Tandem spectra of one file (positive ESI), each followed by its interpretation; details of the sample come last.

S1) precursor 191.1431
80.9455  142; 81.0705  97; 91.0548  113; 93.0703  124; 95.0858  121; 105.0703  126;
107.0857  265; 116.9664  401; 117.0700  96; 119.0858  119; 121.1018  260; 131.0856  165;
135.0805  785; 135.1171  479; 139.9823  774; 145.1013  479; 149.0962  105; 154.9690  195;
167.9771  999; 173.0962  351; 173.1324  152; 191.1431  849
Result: Ion formula C13H19O+; adduct and structure open. (p = 0.99). Eluted at 8.9 min.
Fragment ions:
  m/z 191.1431 C13H19O+ (precursor)
  m/z 173.1324 C13H17+ loss of H2O
  m/z 149.0962 C10H13O+ loss of C3H6
  m/z 145.1013 C11H13+ loss of C2H6O
  m/z 135.1171 C10H15+ loss of C3H4O
  m/z 135.0805 C9H11O+ loss of C4H8
  m/z 131.0856 C10H11+ loss of C3H8O
  m/z 121.1018 C9H13+ loss of C4H6O
  m/z 119.0858 C9H11+ loss of C4H8O
  m/z 117.0700 C9H9+ loss of C4H10O
  m/z 107.0857 C8H11+ loss of C5H8O
  m/z 105.0703 C8H9+ loss of C5H10O
  m/z 95.0858 C7H11+ loss of C6H8O
  m/z 93.0703 C7H9+ loss of C6H10O
  m/z 91.0548 C7H7+
  m/z 81.0705 C6H9+

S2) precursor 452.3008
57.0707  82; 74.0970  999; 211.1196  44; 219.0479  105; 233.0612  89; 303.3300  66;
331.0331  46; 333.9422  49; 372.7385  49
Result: Ion formula probably C25H42NO6+. (p = 0.56). Eluted at 8.9 min.
Fragment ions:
  m/z 74.0970 C4H12N+
  m/z 57.0707 C4H9+

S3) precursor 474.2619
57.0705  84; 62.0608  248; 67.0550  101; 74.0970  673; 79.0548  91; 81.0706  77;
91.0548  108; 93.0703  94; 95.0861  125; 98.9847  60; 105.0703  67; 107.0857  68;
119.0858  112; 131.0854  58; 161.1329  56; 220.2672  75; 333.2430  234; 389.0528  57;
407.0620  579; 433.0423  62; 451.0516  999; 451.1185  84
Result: Ion formula probably C23H41NO7P+. Likely class: Glycerophospholipids. A better scan would help confirm this. (p = 0.90). Eluted at 8.9 min.
Fragment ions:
  m/z 333.2430 C21H33O3+
  m/z 161.1329 C12H17+
  m/z 131.0854 C10H11+
  m/z 119.0858 C9H11+
  m/z 107.0857 C8H11+
  m/z 105.0703 C8H9+
  m/z 98.9847 H4O4P+
  m/z 95.0861 C7H11+
  m/z 93.0703 C7H9+
  m/z 91.0548 C7H7+
  m/z 81.0706 C6H9+
  m/z 79.0548 C6H7+
  m/z 74.0970 C4H12N+
  m/z 67.0550 C5H7+
  m/z 62.0608 C2H8NO+
  m/z 57.0705 C4H9+

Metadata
Source given for the study: environmental samples
Acquired on: Q Exactive HF
Preparation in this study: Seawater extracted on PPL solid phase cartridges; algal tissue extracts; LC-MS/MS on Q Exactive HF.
Extract: PPL solid phase extraction
Setting: kelp forest site 2
Water position: Benthos
Material: seawater dissolved organic matter
Study: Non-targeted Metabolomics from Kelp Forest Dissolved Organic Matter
